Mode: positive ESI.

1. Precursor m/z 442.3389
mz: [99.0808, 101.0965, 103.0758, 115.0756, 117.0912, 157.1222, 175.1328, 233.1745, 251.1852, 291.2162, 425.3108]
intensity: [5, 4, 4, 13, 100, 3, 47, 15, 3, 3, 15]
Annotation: Likely PPG (7), CC(O)COC(C)COC(C)COC(C)COC(C)COC(C)COC(C)CO (C21H44O8, [M+NH4]+). Class: Organooxygen compounds. (p = 0.76). Retention 5.0 min.
Peak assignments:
99.0808 = C6H11O+
101.0965 = C6H13O+
103.0758 = C5H11O2+ (piece *C(C)OCC(C)O)
115.0756 = C6H11O2+
117.0912 = C6H13O2+
175.1328 = C9H19O3+
233.1745 = C12H25O4+
425.3108 = C21H45O8+ (NH3 lost)
Possible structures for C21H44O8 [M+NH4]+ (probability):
PPG (7), CC(O)COC(C)COC(C)COC(C)COC(C)COC(C)COC(C)CO (0.76)
CC(O)COCC(C)OCC(C)OCC(C)OCC(C)OCC(C)OCC(C)O (0.04)
other (0.20)

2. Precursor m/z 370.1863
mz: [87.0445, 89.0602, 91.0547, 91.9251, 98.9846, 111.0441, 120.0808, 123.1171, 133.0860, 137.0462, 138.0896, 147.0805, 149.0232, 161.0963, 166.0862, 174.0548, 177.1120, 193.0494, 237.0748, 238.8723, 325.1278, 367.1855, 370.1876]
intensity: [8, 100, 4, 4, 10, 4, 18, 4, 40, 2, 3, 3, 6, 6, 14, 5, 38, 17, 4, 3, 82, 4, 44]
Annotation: Ranked ion formulas (unconfirmed): C18H28NO7+ (85% of fragment height). Under C18H28NO7+: fragments: 325.1278 C16H21O7+, 193.0494 C10H9O4+, 177.1120 C8H17O4+, 174.0548 C10H8NO2+, 166.0862 C9H12NO2+, 161.0963 C11H13O+, 149.0232 C8H5O3+, 133.0860 C6H13O3+, 89.0602 C4H9O2+, 87.0445 C4H7O2+. Retention 4.9 min.

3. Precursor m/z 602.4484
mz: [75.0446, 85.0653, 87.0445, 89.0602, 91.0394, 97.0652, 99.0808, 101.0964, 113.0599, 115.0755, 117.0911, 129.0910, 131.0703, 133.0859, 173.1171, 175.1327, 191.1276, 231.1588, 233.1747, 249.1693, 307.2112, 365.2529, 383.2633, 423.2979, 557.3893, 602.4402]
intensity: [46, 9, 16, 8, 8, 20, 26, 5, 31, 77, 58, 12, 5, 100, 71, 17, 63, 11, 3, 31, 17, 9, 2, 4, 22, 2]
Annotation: Ion formula probably C29H64NO11+. (p = 0.53). Retention 5.1 min.
Peak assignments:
75.0446 = C3H7O2+
85.0653 = C5H9O+
87.0445 = C4H7O2+
89.0602 = C4H9O2+
91.0394 = C3H7O3+
97.0652 = C6H9O+
99.0808 = C6H11O+
101.0964 = C6H13O+
113.0599 = C6H9O2+
115.0755 = C6H11O2+
117.0911 = C6H13O2+
129.0910 = C7H13O2+
131.0703 = C6H11O3+
133.0859 = C6H13O3+
173.1171 = C9H17O3+
175.1327 = C9H19O3+
191.1276 = C9H19O4+
231.1588 = C12H23O4+
249.1693 = C12H25O5+
307.2112 = C15H31O6+
557.3893 = C27H57O11+ (C2H7N lost)

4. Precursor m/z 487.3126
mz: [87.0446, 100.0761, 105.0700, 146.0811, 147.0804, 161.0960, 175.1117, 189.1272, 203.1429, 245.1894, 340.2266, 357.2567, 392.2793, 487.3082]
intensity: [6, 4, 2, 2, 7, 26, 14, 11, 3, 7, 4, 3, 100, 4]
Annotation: Low-mass fragments fit 87.0446 C4H7O2+. Ranked ion formulas (unconfirmed): C23H43N4O7+ (97% of fragment height). Retention 4.9 min.

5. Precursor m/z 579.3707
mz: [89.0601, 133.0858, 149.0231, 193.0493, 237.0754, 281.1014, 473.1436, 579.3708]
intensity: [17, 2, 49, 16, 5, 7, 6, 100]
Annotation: Ion C27H56NaO11+, likely [M+Na]+ of C27H56O11; structure open. This ion alone may not settle the call. (p = 0.87). Retention 5.1 min.
Peak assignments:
89.0601 = C4H9O2+
133.0858 = C6H13O3+
149.0231 = C8H5O3+
193.0493 = C10H9O4+
237.0754 = C12H13O5+
579.3708 = precursor

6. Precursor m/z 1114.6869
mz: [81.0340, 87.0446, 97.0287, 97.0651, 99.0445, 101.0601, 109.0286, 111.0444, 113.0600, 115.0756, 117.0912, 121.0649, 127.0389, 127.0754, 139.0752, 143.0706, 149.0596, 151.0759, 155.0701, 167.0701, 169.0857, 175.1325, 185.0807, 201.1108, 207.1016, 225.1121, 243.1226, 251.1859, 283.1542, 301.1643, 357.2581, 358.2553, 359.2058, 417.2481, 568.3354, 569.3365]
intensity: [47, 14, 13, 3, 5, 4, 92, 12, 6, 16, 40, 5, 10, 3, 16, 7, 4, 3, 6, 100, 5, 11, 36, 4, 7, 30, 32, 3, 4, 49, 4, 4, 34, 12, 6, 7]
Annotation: Low-mass fragments fit 155.0701 C8H11O3+, 143.0706 C7H11O3+, 127.0389 C6H7O3+, 117.0912 C6H13O2+, 115.0756 C6H11O2+, 113.0600 C6H9O2+, 111.0444 C6H7O2+, 109.0286 C6H5O2+, 99.0445 C5H7O2+, 97.0287 C5H5O2+, 87.0446 C4H7O2+, 81.0340 C5H5O+. Retention 5.1 min.

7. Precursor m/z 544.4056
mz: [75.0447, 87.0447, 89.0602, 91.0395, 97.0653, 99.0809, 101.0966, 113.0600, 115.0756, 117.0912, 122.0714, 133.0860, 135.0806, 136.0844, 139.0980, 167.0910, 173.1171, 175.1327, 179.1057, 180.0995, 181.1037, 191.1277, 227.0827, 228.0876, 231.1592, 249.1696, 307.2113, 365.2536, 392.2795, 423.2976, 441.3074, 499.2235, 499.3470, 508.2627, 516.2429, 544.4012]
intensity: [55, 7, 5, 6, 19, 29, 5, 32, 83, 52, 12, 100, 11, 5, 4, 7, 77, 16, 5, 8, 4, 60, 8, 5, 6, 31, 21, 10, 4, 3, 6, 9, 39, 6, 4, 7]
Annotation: Ion C26H58NO10+, likely [M+NH4]+ of C26H54O10; structure open. (p = 0.85). Retention 4.8 min.
Peak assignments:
75.0447 = C3H7O2+
87.0447 = C4H7O2+
89.0602 = C4H9O2+
91.0395 = C3H7O3+
97.0653 = C6H9O+
99.0809 = C6H11O+
101.0966 = C6H13O+
113.0600 = C6H9O2+
115.0756 = C6H11O2+
117.0912 = C6H13O2+
133.0860 = C6H13O3+
135.0806 = C9H11O+
167.0910 = C6H15O5+
173.1171 = C9H17O3+
175.1327 = C9H19O3+
191.1277 = C9H19O4+
228.0876 = C10H14NO5+
231.1592 = C12H23O4+
249.1696 = C12H25O5+
441.3074 = C21H45O9+ (C5H13NO lost)
499.3470 = C24H51O10+ (C2H7N lost)
544.4012 = precursor

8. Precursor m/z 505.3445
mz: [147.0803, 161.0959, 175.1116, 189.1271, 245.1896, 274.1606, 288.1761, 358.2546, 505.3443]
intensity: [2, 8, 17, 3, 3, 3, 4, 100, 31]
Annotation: Ranked ion formulas (unconfirmed): C29H49N2O3S+ (100% of fragment height). Retention 4.9 min.

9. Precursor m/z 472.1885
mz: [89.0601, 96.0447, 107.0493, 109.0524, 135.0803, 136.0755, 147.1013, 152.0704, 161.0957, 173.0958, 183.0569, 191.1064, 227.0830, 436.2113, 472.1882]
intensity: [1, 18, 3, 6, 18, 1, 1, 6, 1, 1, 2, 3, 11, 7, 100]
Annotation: Ion formula probably C26H31ClNO5+. (p = 0.58). Retention 4.9 min.
Peak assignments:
96.0447 = C5H6NO+
107.0493 = C7H7O+
109.0524 = C6H7NO+•
135.0803 = C9H11O+
147.1013 = C7H15O3+
152.0704 = C8H10NO2+
173.0958 = C12H13O+
183.0569 = C10H12ClO+
191.1064 = C12H15O2+
227.0830 = C12H16ClO2+
436.2113 = C26H30NO5+ (HCl lost)
472.1882 = precursor

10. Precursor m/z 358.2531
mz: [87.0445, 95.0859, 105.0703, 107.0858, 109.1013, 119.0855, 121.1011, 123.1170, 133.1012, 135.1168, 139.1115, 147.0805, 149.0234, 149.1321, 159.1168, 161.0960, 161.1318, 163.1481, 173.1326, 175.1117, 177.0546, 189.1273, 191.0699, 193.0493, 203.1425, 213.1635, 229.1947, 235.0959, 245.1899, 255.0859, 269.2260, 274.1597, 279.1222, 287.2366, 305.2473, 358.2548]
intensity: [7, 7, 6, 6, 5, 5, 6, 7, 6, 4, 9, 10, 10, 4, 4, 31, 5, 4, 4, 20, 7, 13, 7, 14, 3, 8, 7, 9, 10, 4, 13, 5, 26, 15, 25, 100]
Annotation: Low-mass fragments fit 173.1326 C13H17+, 163.1481 C12H19+, 159.1168 C12H15+, 149.1321 C11H17+, 139.1115 C9H15O+, 135.1168 C10H15+, 133.1012 C10H13+, 123.1170 C9H15+, 121.1011 C9H13+, 119.0855 C9H11+, 109.1013 C8H13+, 107.0858 C8H11+, 105.0703 C8H9+, 95.0859 C7H11+, 87.0445 C4H7O2+. Retention 5.0 min.

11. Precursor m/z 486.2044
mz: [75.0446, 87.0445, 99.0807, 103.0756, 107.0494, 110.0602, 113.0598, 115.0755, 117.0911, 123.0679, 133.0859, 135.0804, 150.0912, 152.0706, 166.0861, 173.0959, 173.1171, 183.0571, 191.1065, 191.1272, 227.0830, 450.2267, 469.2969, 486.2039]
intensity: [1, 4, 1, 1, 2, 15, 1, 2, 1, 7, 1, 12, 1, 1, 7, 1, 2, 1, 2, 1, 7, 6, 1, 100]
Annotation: Low-mass fragments fit 173.1171 C9H17O3+, 152.0706 C8H10NO2+, 150.0912 C9H12NO+, 135.0804 C9H11O+, 133.0859 C6H13O3+, 117.0911 C6H13O2+, 115.0755 C6H11O2+, 113.0598 C6H9O2+, 110.0602 C6H8NO+, 107.0494 C7H7O+, 103.0756 C5H11O2+, 99.0807 C6H11O+, 87.0445 C4H7O2+. Ranked ion formulas (unconfirmed): C26H33NO6P+ (93% of fragment height). Retention 5.0 min.

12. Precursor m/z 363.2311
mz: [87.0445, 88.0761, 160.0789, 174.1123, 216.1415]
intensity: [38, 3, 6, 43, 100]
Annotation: Low-mass fragments fit 174.1123 C8H16NO3+, 87.0445 C4H7O2+. Ranked ion formulas (unconfirmed): C17H35N2O4S+ (100% of fragment height). Retention 4.8 min.

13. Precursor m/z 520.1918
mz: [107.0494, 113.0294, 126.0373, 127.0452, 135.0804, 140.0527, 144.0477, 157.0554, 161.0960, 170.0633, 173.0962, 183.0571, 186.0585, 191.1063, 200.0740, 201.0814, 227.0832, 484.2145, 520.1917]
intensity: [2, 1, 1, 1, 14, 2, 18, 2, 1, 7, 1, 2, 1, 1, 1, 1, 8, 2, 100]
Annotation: Low-mass fragments fit 135.0804 C9H11O+, 107.0494 C7H7O+. Ranked ion formulas (unconfirmed): C26H35NO6PS+ (95% of fragment height). Retention 4.9 min.

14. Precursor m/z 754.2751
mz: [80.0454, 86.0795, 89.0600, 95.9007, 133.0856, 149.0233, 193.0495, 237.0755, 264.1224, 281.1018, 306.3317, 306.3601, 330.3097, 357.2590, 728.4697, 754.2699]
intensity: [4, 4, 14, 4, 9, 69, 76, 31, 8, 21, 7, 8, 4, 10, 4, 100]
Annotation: Ranked ion formulas (unconfirmed): C31H48NO20+ (72% of fragment height). Under C31H48NO20+: peaks explained: 357.2590 C27H33+, 281.1018 C14H17O6+, 264.1224 C14H18NO4+, 237.0755 C12H13O5+, 193.0495 C10H9O4+, 149.0233 C8H5O3+, 133.0856 C6H13O3+, 89.0600 C4H9O2+. Retention 4.8 min.

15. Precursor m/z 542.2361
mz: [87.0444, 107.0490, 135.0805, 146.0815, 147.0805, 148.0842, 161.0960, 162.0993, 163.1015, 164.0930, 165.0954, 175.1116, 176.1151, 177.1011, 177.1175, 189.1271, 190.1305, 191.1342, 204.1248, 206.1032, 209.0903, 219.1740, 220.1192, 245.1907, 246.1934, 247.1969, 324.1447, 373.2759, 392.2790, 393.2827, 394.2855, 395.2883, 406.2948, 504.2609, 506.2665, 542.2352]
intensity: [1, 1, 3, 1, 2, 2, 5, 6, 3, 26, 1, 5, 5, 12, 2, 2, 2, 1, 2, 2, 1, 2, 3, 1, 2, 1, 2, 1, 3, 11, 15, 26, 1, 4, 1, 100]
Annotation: Low-mass fragments fit 164.0930 C7H10N5+, 135.0805 C9H11O+. Retention 5.1 min.

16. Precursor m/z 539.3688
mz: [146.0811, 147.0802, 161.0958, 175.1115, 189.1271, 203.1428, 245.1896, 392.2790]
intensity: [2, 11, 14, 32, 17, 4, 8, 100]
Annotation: Ranked ion formulas (unconfirmed): C29H51N2O7+ (100% of fragment height). Under C29H51N2O7+: peaks explained: 392.2790 C23H38NO4+, 245.1896 C17H25O+, 203.1428 C14H19O+, 189.1271 C13H17O+, 175.1115 C12H15O+, 161.0958 C11H13O+, 147.0802 C10H11O+. Retention 5.0 min.

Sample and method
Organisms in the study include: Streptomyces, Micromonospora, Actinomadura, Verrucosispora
Mass spectrometer: Q Exactive
Preparation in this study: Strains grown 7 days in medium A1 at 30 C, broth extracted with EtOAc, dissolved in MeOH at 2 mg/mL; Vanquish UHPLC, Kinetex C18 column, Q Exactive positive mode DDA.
Medium: medium A1
Strain: PTE-005
Extract: ethyl acetate
Method: Q Exactive, C18, positive mode
Time: 7 days
Material: bacterial culture crude extract
Title: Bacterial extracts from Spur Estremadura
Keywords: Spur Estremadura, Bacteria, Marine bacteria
